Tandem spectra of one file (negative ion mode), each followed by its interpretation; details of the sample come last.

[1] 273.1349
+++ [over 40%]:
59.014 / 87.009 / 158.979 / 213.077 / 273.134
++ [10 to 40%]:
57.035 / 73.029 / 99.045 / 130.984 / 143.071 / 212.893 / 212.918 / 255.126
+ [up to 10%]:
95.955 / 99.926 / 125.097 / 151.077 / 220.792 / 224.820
Best ion formula, uncertain: C13H21O6-. (p = 0.51) The spectrum may be mixed. Observed at 209 s. Energy setting: 28.
Peak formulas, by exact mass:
- 57.035 = C3H5O-
- 59.014 = C2H3O2-
- 73.029 = C3H5O2-
- 87.009 = C3H3O3-
- 99.045 = C5H7O2-
- 125.097 = C8H13O-
- 143.071 = C7H11O3-
- 151.077 = C9H11O2-
- 213.077 = C10H13O5- (C3H8O lost)
- 273.134 = C13H21O6- (precursor)

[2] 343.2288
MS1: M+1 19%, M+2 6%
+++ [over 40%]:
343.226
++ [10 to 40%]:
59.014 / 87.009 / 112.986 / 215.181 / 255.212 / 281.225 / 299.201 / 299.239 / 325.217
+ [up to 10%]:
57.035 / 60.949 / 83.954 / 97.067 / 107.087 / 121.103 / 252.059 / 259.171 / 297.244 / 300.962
Losses from the precursor: H2O to 325.217, CO2 to 299.239. Low-mass fragments fit 121.103 C9H13-, 107.087 C8H11-, 97.067 C6H9O-, 87.009 C3H3O3-, 59.014 C2H3O2-, 57.035 C3H5O-. Formula: undetermined. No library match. Observed at 208 s. Energy setting: 28.

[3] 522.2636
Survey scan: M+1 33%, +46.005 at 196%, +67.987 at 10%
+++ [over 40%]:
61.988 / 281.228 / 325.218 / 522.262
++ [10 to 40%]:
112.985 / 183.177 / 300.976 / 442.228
Best ion formula, uncertain: C27H41NO7P-. Likely class: Glycerophospholipids. A better scan would help confirm this. (p = 0.82). Observed at 208 s. Energy setting: 28.
Peak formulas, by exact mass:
- 281.228 = C21H29-
- 325.218 = C22H29O2-
- 442.228 = C26H35O4P-•
- 522.262 = C27H41NO7P- (precursor)

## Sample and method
Organism: Mus musculus
MS platform: Thermo Q Exactive HF hybrid Orbitrap
Preparation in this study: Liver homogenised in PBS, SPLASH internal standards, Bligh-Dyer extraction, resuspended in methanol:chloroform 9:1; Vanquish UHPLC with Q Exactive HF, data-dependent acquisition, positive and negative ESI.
Material: liver
Medium: standard chow diet
Project: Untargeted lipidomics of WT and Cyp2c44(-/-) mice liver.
